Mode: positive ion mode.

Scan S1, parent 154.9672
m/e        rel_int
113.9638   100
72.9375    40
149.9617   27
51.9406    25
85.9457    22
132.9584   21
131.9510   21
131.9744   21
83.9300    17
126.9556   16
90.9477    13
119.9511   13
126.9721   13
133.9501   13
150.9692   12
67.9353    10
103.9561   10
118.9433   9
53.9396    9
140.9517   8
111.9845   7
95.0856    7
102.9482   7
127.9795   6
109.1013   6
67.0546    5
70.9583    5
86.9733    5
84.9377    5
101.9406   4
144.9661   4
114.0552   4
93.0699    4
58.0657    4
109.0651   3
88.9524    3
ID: Likely inorganic or metal-containing ion. tR 0.2 min.

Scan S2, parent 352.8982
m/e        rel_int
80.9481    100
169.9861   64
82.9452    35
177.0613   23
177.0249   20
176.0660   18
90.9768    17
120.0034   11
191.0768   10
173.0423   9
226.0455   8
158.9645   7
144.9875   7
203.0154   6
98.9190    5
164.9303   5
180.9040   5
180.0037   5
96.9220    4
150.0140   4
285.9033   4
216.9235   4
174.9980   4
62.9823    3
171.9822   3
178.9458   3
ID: Likely inorganic or metal-containing ion. tR 0.3 min.

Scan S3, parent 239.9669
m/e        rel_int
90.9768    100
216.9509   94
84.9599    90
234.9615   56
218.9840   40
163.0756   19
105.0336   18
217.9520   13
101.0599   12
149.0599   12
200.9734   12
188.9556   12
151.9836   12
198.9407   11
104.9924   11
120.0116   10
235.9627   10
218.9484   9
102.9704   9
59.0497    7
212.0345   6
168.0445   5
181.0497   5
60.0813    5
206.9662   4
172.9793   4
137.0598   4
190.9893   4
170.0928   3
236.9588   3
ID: Likely inorganic or metal-containing ion. tR 0.2 min.

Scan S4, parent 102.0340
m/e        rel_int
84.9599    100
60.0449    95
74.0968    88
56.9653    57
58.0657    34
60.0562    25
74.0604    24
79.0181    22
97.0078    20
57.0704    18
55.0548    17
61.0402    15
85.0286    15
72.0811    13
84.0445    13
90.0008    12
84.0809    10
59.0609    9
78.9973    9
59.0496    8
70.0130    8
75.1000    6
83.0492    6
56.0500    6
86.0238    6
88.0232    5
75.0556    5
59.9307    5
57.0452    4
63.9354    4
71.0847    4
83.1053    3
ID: Unknown. tR 0.2 min.

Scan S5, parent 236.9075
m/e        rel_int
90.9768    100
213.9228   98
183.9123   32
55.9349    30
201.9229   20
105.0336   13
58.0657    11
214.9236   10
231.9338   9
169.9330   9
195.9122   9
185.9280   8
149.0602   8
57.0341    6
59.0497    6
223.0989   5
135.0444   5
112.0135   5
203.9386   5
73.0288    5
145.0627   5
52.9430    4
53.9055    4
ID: Likely inorganic or metal-containing ion. tR 0.2 min.

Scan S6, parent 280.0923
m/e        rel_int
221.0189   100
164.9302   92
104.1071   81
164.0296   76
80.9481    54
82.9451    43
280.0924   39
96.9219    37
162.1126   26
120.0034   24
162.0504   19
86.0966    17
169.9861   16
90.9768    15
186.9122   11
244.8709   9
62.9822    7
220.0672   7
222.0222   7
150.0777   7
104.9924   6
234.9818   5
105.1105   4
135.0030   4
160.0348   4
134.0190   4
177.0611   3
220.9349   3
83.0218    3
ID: [M+Na]+ of C8H20NO6P; best candidate, uncertain: Glycero-3-phosphocholine, C[N+](C)(C)CCOP(=O)([O-])OCC(O)CO. tR 0.3 min.

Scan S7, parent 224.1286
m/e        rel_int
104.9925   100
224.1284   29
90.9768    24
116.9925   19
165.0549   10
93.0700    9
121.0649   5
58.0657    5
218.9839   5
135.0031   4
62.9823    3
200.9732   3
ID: Best ion formula, uncertain: C12H18NO3+. A better scan would help confirm this. Some main peaks are unassigned, so the spectrum may be mixed. tR 0.2 min.

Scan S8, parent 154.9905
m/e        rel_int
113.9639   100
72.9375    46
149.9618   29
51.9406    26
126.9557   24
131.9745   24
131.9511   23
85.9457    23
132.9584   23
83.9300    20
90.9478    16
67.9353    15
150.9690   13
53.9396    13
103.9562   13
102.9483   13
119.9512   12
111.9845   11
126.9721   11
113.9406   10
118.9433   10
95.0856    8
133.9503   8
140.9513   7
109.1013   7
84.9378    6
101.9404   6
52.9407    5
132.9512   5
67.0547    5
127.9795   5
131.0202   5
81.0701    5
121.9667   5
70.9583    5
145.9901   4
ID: Likely inorganic or metal-containing ion. tR 0.2 min.

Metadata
Organism: Mus musculus
Instrument: Q Exactive
Material: serum
Method: C18 positive mode DDA Q Exactive
Dataset: Maternal Infant Mouse Antibiotics
